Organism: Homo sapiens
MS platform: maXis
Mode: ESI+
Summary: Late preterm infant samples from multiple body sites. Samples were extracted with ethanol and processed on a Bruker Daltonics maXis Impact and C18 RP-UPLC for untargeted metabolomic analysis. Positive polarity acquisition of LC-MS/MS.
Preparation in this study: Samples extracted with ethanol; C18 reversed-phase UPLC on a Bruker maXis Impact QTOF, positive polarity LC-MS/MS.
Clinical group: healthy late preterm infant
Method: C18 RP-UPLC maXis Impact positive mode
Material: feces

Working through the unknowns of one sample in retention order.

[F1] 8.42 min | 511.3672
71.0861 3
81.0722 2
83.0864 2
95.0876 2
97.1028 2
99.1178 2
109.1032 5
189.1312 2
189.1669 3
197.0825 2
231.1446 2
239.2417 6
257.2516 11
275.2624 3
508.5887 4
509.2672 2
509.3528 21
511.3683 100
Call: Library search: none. Formula: undetermined. Low-mass fragments fit 99.1178 C7H15+, 97.1028 C7H13+, 83.0864 C6H11+, 71.0861 C5H11+.

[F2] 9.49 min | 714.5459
233.2252 4
245.2249 5 C18H29+
250.2504 11
262.2511 100 C18H32N+
263.2542 22
264.2587 2
272.2564 5 C16H34NO2+
280.2616 13 C18H34NO+
281.2638 3
504.4740 6 C33H62NO2+
516.4735 20 C34H62NO2+
517.4773 6
518.4868 5
534.4839 16 C34H64NO3+
535.4883 6
696.5366 6 C40H74NO8+ (loss of H2O)
697.5401 2
Call: A weak lead: HexCer 34:2;O3, C40H75NO9, [M+H]+.

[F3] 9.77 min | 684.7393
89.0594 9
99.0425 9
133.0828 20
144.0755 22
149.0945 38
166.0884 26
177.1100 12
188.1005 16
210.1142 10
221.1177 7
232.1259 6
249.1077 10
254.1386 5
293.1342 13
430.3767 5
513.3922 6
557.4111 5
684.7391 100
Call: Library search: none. Formula: undetermined. Low-mass fragments fit 144.0755 C5H10N3O2+, 89.0594 C4H9O2+. Often a marker: 89.0594 (polyethylene glycol unit); isomers are possible.

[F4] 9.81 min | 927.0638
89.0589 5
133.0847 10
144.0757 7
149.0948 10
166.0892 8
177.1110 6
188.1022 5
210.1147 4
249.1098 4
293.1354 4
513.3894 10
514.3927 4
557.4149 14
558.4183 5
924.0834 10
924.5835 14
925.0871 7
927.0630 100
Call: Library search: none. Formula: undetermined. Low-mass fragments fit 144.0757 C5H10N3O2+, 89.0589 C4H9O2+. Often a marker: 89.0589 (polyethylene glycol unit); isomers are possible.

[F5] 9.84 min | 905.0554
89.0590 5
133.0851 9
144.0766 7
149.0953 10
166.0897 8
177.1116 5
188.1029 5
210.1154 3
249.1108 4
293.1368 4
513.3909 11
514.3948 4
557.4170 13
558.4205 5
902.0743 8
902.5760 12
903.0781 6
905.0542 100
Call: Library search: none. Formula: undetermined. Low-mass fragments fit 89.0590 C4H9O2+. Often a marker: 89.0590 (polyethylene glycol unit); isomers are possible.

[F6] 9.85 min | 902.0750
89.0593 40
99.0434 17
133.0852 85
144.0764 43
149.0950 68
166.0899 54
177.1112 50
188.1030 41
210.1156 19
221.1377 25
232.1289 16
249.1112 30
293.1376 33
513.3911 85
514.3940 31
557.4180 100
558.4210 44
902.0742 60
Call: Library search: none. Formula: undetermined. Low-mass fragments fit 89.0593 C4H9O2+. Often a marker: 89.0593 (polyethylene glycol unit); isomers are possible.

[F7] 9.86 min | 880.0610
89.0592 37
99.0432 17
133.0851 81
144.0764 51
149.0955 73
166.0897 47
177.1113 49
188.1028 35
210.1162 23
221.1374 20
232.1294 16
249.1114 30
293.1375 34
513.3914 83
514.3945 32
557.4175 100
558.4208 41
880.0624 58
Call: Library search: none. Formula: undetermined. Low-mass fragments fit 89.0592 C4H9O2+. Often a marker: 89.0592 (polyethylene glycol unit); isomers are possible.

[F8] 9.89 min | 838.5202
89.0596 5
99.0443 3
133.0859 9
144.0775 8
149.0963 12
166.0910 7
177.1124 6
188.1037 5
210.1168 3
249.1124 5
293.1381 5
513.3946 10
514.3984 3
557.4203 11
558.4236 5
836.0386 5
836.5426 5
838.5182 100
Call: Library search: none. Formula: undetermined. Low-mass fragments fit 89.0596 C4H9O2+. Often a marker: 89.0596 (polyethylene glycol unit); isomers are possible.

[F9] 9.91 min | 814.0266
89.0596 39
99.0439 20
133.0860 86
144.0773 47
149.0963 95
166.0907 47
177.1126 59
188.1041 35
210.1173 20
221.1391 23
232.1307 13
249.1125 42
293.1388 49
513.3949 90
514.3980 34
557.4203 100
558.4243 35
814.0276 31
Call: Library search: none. Formula: undetermined. Low-mass fragments fit 89.0596 C4H9O2+. Often a marker: 89.0596 (polyethylene glycol unit); isomers are possible.

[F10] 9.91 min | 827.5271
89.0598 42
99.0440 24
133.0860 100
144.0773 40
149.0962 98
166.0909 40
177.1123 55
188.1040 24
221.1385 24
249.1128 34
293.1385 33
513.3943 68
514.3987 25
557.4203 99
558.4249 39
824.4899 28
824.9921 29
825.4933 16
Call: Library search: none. Formula: undetermined. Low-mass fragments fit 89.0598 C4H9O2+. Often a marker: 89.0598 (polyethylene glycol unit); isomers are possible.

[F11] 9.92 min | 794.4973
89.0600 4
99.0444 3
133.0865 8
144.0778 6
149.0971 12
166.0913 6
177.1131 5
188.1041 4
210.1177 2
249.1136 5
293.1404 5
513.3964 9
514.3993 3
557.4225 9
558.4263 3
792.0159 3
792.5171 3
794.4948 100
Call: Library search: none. Formula: undetermined. Low-mass fragments fit 89.0600 C4H9O2+. Often a marker: 89.0600 (polyethylene glycol unit); isomers are possible.

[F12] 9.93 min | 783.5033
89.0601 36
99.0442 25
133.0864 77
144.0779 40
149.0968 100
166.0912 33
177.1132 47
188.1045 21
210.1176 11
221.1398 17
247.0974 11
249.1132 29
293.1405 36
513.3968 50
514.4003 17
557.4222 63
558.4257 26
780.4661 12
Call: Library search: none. Formula: undetermined. Low-mass fragments fit 89.0601 C4H9O2+. Often a marker: 89.0601 (polyethylene glycol unit); isomers are possible.

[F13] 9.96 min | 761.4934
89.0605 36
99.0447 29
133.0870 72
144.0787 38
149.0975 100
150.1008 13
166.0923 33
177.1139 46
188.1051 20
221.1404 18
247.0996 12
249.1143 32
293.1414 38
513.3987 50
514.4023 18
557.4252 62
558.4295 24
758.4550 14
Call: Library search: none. Formula: undetermined. Low-mass fragments fit 89.0605 C4H9O2+. Often a marker: 89.0605 (polyethylene glycol unit); isomers are possible.

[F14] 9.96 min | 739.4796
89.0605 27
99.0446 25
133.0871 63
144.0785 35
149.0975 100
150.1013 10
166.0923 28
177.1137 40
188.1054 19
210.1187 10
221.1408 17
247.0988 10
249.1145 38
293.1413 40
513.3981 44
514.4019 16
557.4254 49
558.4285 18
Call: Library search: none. Formula: undetermined. Low-mass fragments fit 89.0605 C4H9O2+. Often a marker: 89.0605 (polyethylene glycol unit); isomers are possible.

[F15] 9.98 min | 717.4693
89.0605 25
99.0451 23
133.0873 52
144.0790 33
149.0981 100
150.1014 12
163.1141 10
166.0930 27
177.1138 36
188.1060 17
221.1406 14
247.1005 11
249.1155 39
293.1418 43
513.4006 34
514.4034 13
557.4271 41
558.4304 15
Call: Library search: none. Formula: undetermined. Low-mass fragments fit 89.0605 C4H9O2+. Often a marker: 89.0605 (polyethylene glycol unit); isomers are possible.

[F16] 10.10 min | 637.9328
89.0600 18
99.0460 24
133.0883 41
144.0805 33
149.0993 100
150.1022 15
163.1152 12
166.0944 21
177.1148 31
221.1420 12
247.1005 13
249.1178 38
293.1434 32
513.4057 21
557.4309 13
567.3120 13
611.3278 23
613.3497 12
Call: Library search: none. Formula: undetermined. Low-mass fragments fit 99.0460 C5H7O2+, 89.0600 C4H9O2+. Often a marker: 89.0600 (polyethylene glycol unit); isomers are possible.

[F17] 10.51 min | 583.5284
125.0962 12 C8H13O+
135.1164 19 C10H15+
139.1126 21 C9H15O+
149.1333 11 C11H17+
153.1266 11 C10H17O+
157.1212 10 C9H17O2+
163.1488 15 C12H19+
167.1446 13 C11H19O+
177.1646 13 C13H21+
181.1582 11 C12H21O+
195.1758 10 C13H23O+
209.1930 10
247.2430 65 C18H31+
248.2482 12
265.2532 100 C18H33O+
266.2569 20
283.2644 52 C18H35O2+
284.2674 11
Call: [M+H]+ of C36H70O5; a weak lead is 12-(12-hydroxyoctadecanoyloxy)octadecanoic acid, CCCCCCC(O)CCCCCCCCCCC(=O)OC(CCCCCC)CCCCCCCCCCC(=O)O or something close to it. Class: Fatty Acyls.
Candidates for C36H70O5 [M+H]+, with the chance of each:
  12-(12-hydroxyoctadecanoyloxy)octadecanoic acid, CCCCCCC(O)CCCCCCCCCCC(=O)OC(CCCCCC)CCCCCCCCCCC(=O)O, p=0.23
  12-(7-hydroxyoctadecanoyloxy)octadecanoic acid, CCCCCCCCCCCC(O)CCCCCC(=O)OC(CCCCCC)CCCCCCCCCCC(=O)O, p=0.08
  2-(12-hydroxyoctadecanoyloxy)octadecanoic acid, CCCCCCCCCCCCCCCCC(OC(=O)CCCCCCCCCCC(O)CCCCCC)C(=O)O, p=0.08
  2-(18-hydroxyoctadecanoyloxy)octadecanoic acid, CCCCCCCCCCCCCCCCC(OC(=O)CCCCCCCCCCCCCCCCCO)C(=O)O, p=0.04
  not listed, p=0.57

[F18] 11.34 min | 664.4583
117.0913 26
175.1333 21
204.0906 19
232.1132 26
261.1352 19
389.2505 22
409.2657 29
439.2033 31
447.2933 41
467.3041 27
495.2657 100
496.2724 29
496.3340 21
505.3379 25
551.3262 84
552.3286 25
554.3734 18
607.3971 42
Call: [M+H]+ of C42H63O4P; a weak lead is Tris(2,4-di-tert-butylphenyl)phosphate, CC(C)(C)c1ccc(OP(=O)(Oc2ccc(C(C)(C)C)cc2C(C)(C)C)Oc2ccc(C(C)(C)C)cc2C(C)(C)C)c(C(C)(C)C)c1 or something close to it. The selected precursor is its M+1 isotope peak.
